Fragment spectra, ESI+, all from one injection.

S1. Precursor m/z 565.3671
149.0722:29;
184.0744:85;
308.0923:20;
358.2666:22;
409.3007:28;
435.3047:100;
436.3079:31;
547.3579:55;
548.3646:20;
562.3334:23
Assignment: Precursor loses H2O to 547.3579. Candidate ion formulas, none certain: C31H53N2O5S+ 0.22. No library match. RT 10.0 min.

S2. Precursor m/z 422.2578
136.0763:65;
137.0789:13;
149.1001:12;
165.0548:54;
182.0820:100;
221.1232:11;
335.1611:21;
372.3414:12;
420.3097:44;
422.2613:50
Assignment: Formula: undetermined. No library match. RT 9.8 min.

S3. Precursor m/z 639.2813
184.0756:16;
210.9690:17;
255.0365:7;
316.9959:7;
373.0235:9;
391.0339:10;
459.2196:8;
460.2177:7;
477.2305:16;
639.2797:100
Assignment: Precursor loses C6H10O5 to 477.2305, C6H12O6 to 459.2196. Formula: undetermined. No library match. RT 9.4 min.

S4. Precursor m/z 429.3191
85.0283:29 <C4H5O2+>;
86.0314:5;
144.1024:5;
145.1020:2;
165.0931:3;
267.2661:3 <C18H35O+>;
311.2920:4 <C20H39O2+>;
364.2477:2;
369.2956:6;
429.3184:100 <C24H45O6+ precursor>
Assignment: Tentative composition C24H45O6+. (p = 0.61). RT 9.5 min.

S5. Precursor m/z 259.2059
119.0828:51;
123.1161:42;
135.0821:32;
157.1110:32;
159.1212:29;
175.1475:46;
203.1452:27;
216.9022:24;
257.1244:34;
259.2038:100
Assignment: Tentative composition C18H27O+. Much of the strong signal is not assigned to this ion. RT 10.0 min.

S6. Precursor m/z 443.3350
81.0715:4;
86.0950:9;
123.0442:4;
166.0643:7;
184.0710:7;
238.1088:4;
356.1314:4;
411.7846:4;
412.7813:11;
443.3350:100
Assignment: Formula: undetermined. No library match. RT 10.0 min.

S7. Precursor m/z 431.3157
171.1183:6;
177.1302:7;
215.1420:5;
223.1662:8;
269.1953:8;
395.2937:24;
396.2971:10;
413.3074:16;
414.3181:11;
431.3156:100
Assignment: Ion formula C27H43O4+; adduct and structure open. RT 8.4 min.

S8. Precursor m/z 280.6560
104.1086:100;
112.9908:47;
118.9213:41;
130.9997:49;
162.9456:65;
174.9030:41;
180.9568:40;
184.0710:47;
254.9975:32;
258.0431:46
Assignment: Reads as inorganic or metal-containing ion. This scan alone may not settle the call. (p = 0.71). RT 8.7 min.

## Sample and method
Organism: Mus musculus
Acquired on: maXis
Sample: health: autism spectrum disorder model
Data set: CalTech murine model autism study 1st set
